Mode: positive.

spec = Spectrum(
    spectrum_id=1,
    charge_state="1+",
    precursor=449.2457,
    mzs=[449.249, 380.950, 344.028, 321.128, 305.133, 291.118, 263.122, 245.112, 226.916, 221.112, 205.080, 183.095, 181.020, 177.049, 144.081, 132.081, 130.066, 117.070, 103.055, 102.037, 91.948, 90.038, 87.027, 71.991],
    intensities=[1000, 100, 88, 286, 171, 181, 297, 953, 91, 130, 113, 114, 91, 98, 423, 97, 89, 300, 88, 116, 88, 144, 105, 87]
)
Candidate ion formulas, none certain: C24H37N2O4S+, score 0.72. Assuming C24H37N2O4S+: fragment formulas: 321.128 C16H21N2O3S+, 305.133 C16H21N2O2S+, 291.118 C15H19N2O2S+, 263.122 C14H19N2OS+, 245.112 C14H17N2S+, 221.112 C12H17N2S+, 205.080 C11H13N2S+, 183.095 C9H15N2S+, 177.049 C9H9N2S+, 144.081 C10H10N+, 132.081 C9H10N+, 130.066 C9H8N+, 117.070 C9H9+, 103.055 C8H7+, 102.037 C4H8NS+, 90.038 C3H8NS+, 87.027 C4H7S+, 71.991 C2H2NS+. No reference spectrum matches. Eluted at 4.6 min. Collision energy 53.

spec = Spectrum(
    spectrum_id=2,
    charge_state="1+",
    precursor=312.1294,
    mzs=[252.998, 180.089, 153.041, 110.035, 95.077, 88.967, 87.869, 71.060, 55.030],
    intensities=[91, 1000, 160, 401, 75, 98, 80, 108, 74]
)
[M+H]+ of C12H17N5O5; a weak lead is N2,N2-Dimethylguanosine, CN(C)c1nc2c(ncn2C2OC(CO)C(O)C2O)c(=O)[nH]1 or something close to it. Likely class: Purine nucleosides. Confidence 0.62. Eluted at 4.6 min. Collision energy 53.
Possible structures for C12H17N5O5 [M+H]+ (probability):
  N2,N2-Dimethylguanosine, CN(C)c1nc2c(ncn2C2OC(CO)C(O)C2O)c(=O)[nH]1, p=0.50
  something else, p=0.50
Annotated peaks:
  180.089 = C7H10N5O+ loss of C5H8O4
  153.041 = C5H5N4O2+ loss of C7H13NO3
  110.035 = C4H4N3O+
  71.060 = C3H7N2+
  55.030 = C2H3N2+

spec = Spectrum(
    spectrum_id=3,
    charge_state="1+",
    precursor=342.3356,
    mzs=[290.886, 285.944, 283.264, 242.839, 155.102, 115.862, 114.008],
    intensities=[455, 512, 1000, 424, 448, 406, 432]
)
Ion formula probably C21H44NO2+. Some main peaks are unassigned, so the spectrum may be mixed. Eluted at 4.6 min. Collision energy 53.

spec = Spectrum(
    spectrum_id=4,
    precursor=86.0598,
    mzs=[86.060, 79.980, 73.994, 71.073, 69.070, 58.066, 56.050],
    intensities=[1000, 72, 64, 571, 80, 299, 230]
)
C4H8NO+; most likely C4H7NO as [M+H]+. No structure assigned. The spectrum may be mixed. Eluted at 4.6 min. Collision energy 53.

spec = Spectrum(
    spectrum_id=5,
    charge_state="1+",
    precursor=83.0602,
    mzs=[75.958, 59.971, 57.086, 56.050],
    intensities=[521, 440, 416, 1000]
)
C4H7N2+; most likely C4H6N2 as [M+H]+. No structure assigned. Some main peaks are unassigned, so the spectrum may be mixed. Eluted at 4.6 min. Collision energy 53.

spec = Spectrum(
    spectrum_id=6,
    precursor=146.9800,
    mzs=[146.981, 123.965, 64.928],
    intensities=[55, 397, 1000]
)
Likely inorganic or metal-containing ion. A better scan would help confirm this. Confidence 0.78. Eluted at 4.6 min. Collision energy 53.

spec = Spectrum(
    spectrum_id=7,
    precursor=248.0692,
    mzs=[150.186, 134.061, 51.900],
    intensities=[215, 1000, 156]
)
Ion formula probably C8H14N3O4S+. Confidence 0.51. Eluted at 4.6 min. Collision energy 53.
Annotated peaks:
  134.061 = C8H8NO+ loss of H6N2O3S

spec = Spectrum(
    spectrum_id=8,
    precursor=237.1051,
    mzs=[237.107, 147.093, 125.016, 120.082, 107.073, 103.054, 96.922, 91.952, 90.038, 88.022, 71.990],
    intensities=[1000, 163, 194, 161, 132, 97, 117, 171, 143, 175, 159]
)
C12H17N2OS+; most likely C12H16N2OS as [M+H]+. No structure assigned. Likely class: Benzene and substituted derivatives. A better scan would help confirm this. Confidence 0.87. Eluted at 4.6 min. Collision energy 53.
Possible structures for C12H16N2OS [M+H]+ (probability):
  4-(5,6-dihydro-4H-1,3-thiazin-2-ylamino)-3,5-dimethylphenol, Cc1cc(O)cc(C)c1NC1=NCCCS1, p=0.23
  Cc1cccc(CO)c1NC1=NCCCS1 (in silico), p=0.05
  something else, p=0.72
Annotated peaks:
  237.107 = precursor
  147.093 = C9H11N2+ loss of C3H6OS
  120.082 = C8H10N+ loss of C4H7NOS
  107.073 = C7H9N+•
  103.054 = C8H7+ loss of C4H10N2OS
  90.038 = C3H8NS+ loss of C9H9NO
  88.022 = C3H6NS+ loss of C9H11NO
  71.990 = C2H2NS+ loss of C10H15NO

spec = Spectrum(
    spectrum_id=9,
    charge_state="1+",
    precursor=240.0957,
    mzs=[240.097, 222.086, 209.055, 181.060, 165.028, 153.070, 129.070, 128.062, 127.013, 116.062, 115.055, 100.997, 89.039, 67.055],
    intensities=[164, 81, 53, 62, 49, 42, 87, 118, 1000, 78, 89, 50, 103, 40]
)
Ion formula C13H17ClNO+; adduct and structure open. What was isolated is the M+2 isotope of that ion. Eluted at 4.7 min. Collision energy 53.

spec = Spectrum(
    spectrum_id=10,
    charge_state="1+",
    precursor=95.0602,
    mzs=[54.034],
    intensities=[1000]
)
Ion formula C5H7N2+; adduct and structure open. Confidence 1.00. Eluted at 4.7 min. Collision energy 53.
Annotated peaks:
  54.034 = C3H4N+ loss of C2H3N

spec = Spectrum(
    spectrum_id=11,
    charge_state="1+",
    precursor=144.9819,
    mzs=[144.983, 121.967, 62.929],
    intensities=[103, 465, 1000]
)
Likely inorganic or metal-containing ion. Confidence 0.80. Eluted at 4.7 min. Collision energy 53.

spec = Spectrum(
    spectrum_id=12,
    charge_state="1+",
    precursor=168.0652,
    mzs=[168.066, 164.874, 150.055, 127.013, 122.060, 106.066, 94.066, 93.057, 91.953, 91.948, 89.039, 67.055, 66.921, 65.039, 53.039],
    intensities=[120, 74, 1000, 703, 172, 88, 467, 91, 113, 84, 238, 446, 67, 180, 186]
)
Likely Pyridoxal, Cc1ncc(CO)c(C=O)c1O (C8H9NO3, [M+H]+). Likely class: Pyridines and derivatives. Confidence 0.75. Eluted at 4.7 min. Collision energy 53.
Possible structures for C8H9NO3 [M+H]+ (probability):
  Pyridoxal, Cc1ncc(CO)c(C=O)c1O, p=0.75
  something else, p=0.25
Annotated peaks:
  168.066 = precursor
  150.055 = C8H8NO2+ loss of H2O
  122.060 = C7H8NO+ loss of CH2O2
  106.066 = C7H8N+ loss of CH2O3
  94.066 = C6H8N+ loss of C2H2O3
  89.039 = C7H5+ loss of CH5NO3
  67.055 = C5H7+ loss of C3H3NO3
  65.039 = C5H5+ loss of C3H5NO3
  53.039 = C4H5+ loss of C4H5NO3

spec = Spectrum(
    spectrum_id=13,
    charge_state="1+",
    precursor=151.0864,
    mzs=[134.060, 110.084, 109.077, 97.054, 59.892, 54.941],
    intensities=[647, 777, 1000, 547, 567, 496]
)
Ion formula probably C8H11N2O+. Confidence 0.88. Eluted at 4.7 min. Collision energy 53.
Possible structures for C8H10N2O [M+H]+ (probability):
  N-(1-amino-3-methylpent-2-en-4-ynylidene)acetamide, C#CC(C)=CC(N)=NC(C)=O, p=0.22
  4`-Aminoacetanilide, CC(=O)Nc1ccc(N)cc1, p=0.08
  2-Acetyl-3-ethylpyrazine, CCc1nccnc1C(C)=O, p=0.06
  something else, p=0.64
Annotated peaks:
  134.060 = C8H8NO+ loss of NH3
  109.077 = C6H9N2+ loss of C2H2O

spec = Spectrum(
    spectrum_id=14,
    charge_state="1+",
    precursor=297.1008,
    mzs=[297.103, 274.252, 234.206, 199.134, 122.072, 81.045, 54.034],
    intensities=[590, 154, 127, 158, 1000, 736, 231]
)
C12H17N4O3S+; most likely C12H16N4O3S as [M+H]+. No structure assigned. Confidence 0.70. Eluted at 4.7 min. Collision energy 53.
Possible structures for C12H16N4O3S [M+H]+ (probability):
  Cc1ncc(Cn2c(C)c(C(O)CO)sc2=O)c(N)n1 (in silico), p=0.13
  something else, p=0.87
Annotated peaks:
  297.103 = precursor
  122.072 = C6H8N3+ loss of C6H9NO3S
  81.045 = C4H5N2+
  54.034 = C3H4N+

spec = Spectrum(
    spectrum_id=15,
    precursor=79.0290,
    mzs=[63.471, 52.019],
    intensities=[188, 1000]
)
C4H3N2+; most likely C4H2N2 as [M+H]+. No structure assigned. A better scan would help confirm this. Confidence 0.78. Eluted at 4.7 min. Collision energy 53.
Annotated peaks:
  52.019 = C3H2N+ loss of HCN

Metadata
Source: Rattus norvegicus
MS platform: Thermo Q Exactive Orbitrap
Study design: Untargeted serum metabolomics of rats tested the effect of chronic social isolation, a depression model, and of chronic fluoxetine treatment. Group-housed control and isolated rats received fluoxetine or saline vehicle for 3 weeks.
Treatment: fluoxetine
Time: 3 weeks treatment
Dose: 15 mg/kg/day
Material: serum
Health: control (group housed)
Title: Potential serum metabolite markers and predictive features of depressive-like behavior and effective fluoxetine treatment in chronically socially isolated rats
